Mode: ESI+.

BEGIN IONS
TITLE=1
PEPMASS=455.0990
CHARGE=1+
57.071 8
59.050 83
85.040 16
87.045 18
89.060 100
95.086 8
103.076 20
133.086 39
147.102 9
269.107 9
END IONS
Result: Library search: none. No formula scored well. Small ions: 95.086 C7H11+, 89.060 C4H9O2+, 87.045 C4H7O2+, 85.040 C3H5N2O+, 59.050 C3H7O+, 57.071 C4H9+. Eluted at 305 s.

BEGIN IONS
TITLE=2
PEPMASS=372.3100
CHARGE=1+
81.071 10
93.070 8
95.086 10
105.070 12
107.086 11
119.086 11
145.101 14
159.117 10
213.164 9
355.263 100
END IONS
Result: The ion is C21H42NO4+. This scan alone may not settle the call. Some main peaks are unassigned, so the spectrum may be mixed. Eluted at 306 s.

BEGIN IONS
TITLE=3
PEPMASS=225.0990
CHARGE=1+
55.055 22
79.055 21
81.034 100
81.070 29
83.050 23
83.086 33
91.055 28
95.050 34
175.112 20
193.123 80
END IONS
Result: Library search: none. No formula scored well. Small ions: 91.055 C7H7+, 83.086 C6H11+, 81.070 C6H9+, 79.055 C6H7+, 55.055 C4H7+. Eluted at 303 s.

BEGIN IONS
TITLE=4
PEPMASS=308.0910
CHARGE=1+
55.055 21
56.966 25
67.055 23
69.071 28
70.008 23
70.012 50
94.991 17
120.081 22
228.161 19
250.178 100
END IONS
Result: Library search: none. No formula scored well. Small ions: 120.081 C8H10N+, 69.071 C5H9+, 67.055 C5H7+, 55.055 C4H7+. Eluted at 303 s.

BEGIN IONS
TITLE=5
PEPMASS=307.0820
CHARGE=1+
67.055 30 C5H7+
69.071 30 C5H9+
70.056 77
81.070 76 C6H9+
91.055 35 C7H7+
95.086 37 C7H11+
105.070 74 C8H9+
107.086 41 C8H11+
145.101 33 C11H13+
289.180 100
END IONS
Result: Ion formula probably C15H15O7+. The call may need more than this one scan. Eluted at 304 s.

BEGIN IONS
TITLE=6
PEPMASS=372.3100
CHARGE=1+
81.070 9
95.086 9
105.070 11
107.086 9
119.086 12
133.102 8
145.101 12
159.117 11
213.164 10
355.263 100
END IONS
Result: The ion is C21H42NO4+. This scan alone may not settle the call. Some main peaks are unassigned, so the spectrum may be mixed. Eluted at 307 s.

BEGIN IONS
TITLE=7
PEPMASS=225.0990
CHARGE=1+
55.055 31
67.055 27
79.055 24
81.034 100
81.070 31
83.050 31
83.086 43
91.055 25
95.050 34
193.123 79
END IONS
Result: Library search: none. No formula scored well. Small ions: 91.055 C7H7+, 83.086 C6H11+, 81.070 C6H9+, 79.055 C6H7+, 67.055 C5H7+, 55.055 C4H7+. Eluted at 301 s.

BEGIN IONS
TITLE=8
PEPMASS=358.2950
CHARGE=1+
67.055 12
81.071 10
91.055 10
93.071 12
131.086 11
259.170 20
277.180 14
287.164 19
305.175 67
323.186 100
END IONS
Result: Ion formula probably C20H40NO4+. This scan alone may not settle the call. Some main peaks are unassigned, so the spectrum may be mixed. Eluted at 309 s.

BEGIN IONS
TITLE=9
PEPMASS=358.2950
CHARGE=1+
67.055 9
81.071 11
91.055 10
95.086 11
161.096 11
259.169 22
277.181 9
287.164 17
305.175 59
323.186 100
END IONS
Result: Ion formula probably C20H40NO4+. This scan alone may not settle the call. Some main peaks are unassigned, so the spectrum may be mixed. Eluted at 307 s.

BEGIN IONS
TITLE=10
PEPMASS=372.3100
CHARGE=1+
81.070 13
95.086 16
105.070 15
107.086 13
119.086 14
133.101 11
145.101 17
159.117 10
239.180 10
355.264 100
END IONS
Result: The ion is C21H42NO4+. This scan alone may not settle the call. Some main peaks are unassigned, so the spectrum may be mixed. Eluted at 309 s.

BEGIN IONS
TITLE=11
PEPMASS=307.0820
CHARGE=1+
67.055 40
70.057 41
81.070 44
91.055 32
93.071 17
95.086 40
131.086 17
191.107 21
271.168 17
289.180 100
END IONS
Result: Ion formula probably C16H11N4O3+. The call may need more than this one scan. Eluted at 308 s.

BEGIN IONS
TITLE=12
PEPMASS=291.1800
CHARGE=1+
67.055 38 C5H7+
79.055 68 C6H7+
91.054 40 C7H7+
93.070 71 C7H9+
95.086 85 C7H11+
107.050 34 C7H7O+
107.086 35 C8H11+
117.070 35 C9H9+
119.086 72 C9H11+
273.185 100
END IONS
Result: Ion formula probably C14H27O6+. Eluted at 301 s.

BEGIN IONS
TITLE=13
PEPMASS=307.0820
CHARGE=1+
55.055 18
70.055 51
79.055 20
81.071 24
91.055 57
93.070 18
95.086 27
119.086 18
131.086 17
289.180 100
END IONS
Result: Ion formula probably C16H11N4O3+. The call may need more than this one scan. Eluted at 305 s.

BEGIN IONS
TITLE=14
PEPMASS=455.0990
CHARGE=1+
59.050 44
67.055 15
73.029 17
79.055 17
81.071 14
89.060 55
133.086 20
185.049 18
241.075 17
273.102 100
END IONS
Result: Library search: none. No formula scored well. Small ions: 89.060 C4H9O2+, 81.071 C6H9+, 79.055 C6H7+, 73.029 C3H5O2+, 67.055 C5H7+, 59.050 C3H7O+. Eluted at 310 s.

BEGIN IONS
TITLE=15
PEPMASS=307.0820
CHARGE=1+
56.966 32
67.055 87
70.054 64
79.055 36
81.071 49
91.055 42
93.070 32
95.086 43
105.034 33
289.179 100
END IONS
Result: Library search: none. No formula scored well. Small ions: 95.086 C7H11+, 93.070 C7H9+, 91.055 C7H7+, 81.071 C6H9+, 79.055 C6H7+, 67.055 C5H7+. Eluted at 303 s.

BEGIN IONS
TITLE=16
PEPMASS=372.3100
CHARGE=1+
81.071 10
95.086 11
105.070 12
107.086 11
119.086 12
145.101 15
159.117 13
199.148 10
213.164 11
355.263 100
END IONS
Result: The ion is C21H42NO4+. This scan alone may not settle the call. Some main peaks are unassigned, so the spectrum may be mixed. Eluted at 303 s.

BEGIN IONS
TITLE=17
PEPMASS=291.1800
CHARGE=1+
67.055 40 C5H7+
79.055 67 C6H7+
81.071 98 C6H9+
91.055 100 C7H7+
93.070 41 C7H9+
95.086 50 C7H11+
117.070 50 C9H9+
129.071 46 C10H9+
131.086 47 C10H11+
273.185 58
END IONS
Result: Ion formula probably C14H27O6+. Eluted at 309 s.

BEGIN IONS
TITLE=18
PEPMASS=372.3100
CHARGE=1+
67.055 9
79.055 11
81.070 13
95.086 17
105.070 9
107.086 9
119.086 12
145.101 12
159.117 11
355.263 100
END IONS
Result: The ion is C21H42NO4+. This scan alone may not settle the call. Some main peaks are unassigned, so the spectrum may be mixed. Eluted at 310 s.

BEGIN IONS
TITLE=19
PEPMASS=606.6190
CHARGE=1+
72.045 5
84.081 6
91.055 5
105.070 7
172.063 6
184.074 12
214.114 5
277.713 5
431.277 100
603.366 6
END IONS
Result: Ion formula probably C40H80NO2+. Some main peaks are unassigned, so the spectrum may be mixed. Eluted at 302 s.

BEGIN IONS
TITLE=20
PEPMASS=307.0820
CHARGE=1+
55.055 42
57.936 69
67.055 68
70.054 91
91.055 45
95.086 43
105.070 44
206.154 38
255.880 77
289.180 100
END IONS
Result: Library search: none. No formula scored well. Small ions: 105.070 C8H9+, 95.086 C7H11+, 91.055 C7H7+, 67.055 C5H7+, 55.055 C4H7+. Eluted at 301 s.

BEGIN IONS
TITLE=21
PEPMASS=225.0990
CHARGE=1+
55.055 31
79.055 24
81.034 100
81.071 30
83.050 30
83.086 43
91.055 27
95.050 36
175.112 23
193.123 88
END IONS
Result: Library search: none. No formula scored well. Small ions: 91.055 C7H7+, 83.086 C6H11+, 81.071 C6H9+, 79.055 C6H7+, 55.055 C4H7+. Eluted at 304 s.

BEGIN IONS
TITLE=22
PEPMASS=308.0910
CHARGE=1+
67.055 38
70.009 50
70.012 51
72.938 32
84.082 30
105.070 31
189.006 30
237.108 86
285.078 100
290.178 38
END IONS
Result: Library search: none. No formula scored well. Small ions: 105.070 C8H9+, 84.082 C5H10N+, 67.055 C5H7+. Eluted at 306 s.

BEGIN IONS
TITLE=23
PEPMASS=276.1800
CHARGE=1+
69.071 73 C5H9+
79.055 30 C6H7+
83.086 92 C6H11+
92.017 100
95.086 24 C7H11+
107.086 21 C8H11+
120.081 74
166.087 21
201.131 69
232.768 20
END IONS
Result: The ion is C13H26NO5+. This scan alone may not settle the call. Eluted at 306 s.

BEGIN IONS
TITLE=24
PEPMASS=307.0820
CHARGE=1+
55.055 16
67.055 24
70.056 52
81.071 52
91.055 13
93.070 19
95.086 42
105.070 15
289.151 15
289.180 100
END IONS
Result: Ion formula probably C16H11N4O3+. The call may need more than this one scan. Eluted at 307 s.

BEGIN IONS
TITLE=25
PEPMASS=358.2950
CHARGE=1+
67.055 97 C5H7+
81.071 100 C6H9+
86.097 55 C5H12N+
91.055 86 C7H7+
95.086 85 C7H11+
119.085 60 C9H11+
121.101 77 C9H13+
131.085 58 C10H11+
146.060 56
188.070 71
END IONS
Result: Ion formula probably C20H40NO4+. Eluted at 300 s.

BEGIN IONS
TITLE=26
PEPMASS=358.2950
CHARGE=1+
67.055 42 C5H7+
72.082 60 C4H10N+
81.070 58 C6H9+
93.070 45 C7H9+
105.070 37 C8H9+
107.086 36 C8H11+
118.087 52 C5H12NO2+
121.102 33 C9H13+
135.117 34 C10H15+
340.212 100
END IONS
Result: Ion formula probably C20H40NO4+. This scan alone may not settle the call. Eluted at 304 s.

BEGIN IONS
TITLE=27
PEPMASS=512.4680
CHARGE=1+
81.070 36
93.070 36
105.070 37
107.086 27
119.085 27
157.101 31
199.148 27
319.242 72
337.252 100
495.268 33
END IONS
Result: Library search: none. No formula scored well. Small ions: 107.086 C8H11+, 105.070 C8H9+, 93.070 C7H9+, 81.070 C6H9+. Eluted at 304 s.

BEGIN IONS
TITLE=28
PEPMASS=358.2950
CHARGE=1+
67.055 46 C5H7+
72.081 89
79.055 43 C6H7+
81.071 61 C6H9+
93.070 44 C7H9+
107.050 43 C7H7O+
118.087 54
121.101 38 C9H13+
298.180 43
340.213 100
END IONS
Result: Ion formula probably C20H40NO4+. This scan alone may not settle the call. Eluted at 302 s.

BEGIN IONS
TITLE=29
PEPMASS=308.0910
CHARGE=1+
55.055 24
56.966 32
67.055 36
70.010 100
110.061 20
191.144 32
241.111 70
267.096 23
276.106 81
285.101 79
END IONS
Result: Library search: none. No formula scored well. Small ions: 67.055 C5H7+, 55.055 C4H7+. Eluted at 300 s.

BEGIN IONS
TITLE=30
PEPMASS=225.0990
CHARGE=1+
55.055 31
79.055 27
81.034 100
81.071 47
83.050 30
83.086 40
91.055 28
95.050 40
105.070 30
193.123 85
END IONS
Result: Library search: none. No formula scored well. Small ions: 105.070 C8H9+, 91.055 C7H7+, 83.086 C6H11+, 81.071 C6H9+, 79.055 C6H7+, 55.055 C4H7+. Eluted at 305 s.

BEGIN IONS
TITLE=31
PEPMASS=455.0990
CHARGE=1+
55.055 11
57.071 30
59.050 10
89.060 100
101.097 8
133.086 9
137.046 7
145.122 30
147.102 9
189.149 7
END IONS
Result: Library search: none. No formula scored well. Small ions: 89.060 C4H9O2+, 59.050 C3H7O+, 57.071 C4H9+, 55.055 C4H7+. Eluted at 301 s.

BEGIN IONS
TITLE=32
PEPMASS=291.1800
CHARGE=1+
55.055 50 C4H7+
67.055 94 C5H7+
79.055 57 C6H7+
81.071 100 C6H9+
91.055 57 C7H7+
93.070 91 C7H9+
95.086 50 C7H11+
105.070 50 C8H9+
107.086 42 C8H11+
273.184 95
END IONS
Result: Ion C14H27O6+, likely [M+H]+ of C14H26O6; structure open. This scan alone may not settle the call. Eluted at 303 s.
Chance of each structure for C14H26O6 [M+H]+: 6-[2-(2-butoxyethoxy)ethoxy]-6-oxohexanoic acid, CCCCOCCOCCOC(=O)CCCCC(=O)O 42% | not listed 58%

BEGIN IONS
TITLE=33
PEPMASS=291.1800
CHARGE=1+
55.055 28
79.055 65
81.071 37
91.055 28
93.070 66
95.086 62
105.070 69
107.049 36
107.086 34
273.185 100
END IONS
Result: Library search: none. No formula scored well. Small ions: 107.086 C8H11+, 105.070 C8H9+, 95.086 C7H11+, 93.070 C7H9+, 91.055 C7H7+, 81.071 C6H9+, 79.055 C6H7+, 55.055 C4H7+. Eluted at 302 s.

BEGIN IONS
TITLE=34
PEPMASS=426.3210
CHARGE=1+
55.055 28 C4H7+
59.050 94 C3H7O+
67.055 34 C5H7+
79.055 36 C6H7+
89.060 33
103.039 89 C4H7O3+
103.055 36 C8H7+
260.201 41
294.186 41
408.252 100
END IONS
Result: The ion is C24H44NO5+. This scan alone may not settle the call. Eluted at 311 s.

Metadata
Species: Papio
MS platform: Q Exactive
Study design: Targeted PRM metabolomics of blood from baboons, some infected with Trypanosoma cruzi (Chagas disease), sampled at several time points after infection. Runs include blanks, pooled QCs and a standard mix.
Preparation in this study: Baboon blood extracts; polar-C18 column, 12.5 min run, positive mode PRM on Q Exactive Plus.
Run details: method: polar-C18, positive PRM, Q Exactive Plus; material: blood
Study: Massive UTEP BB Pos PRM 04192019
Repository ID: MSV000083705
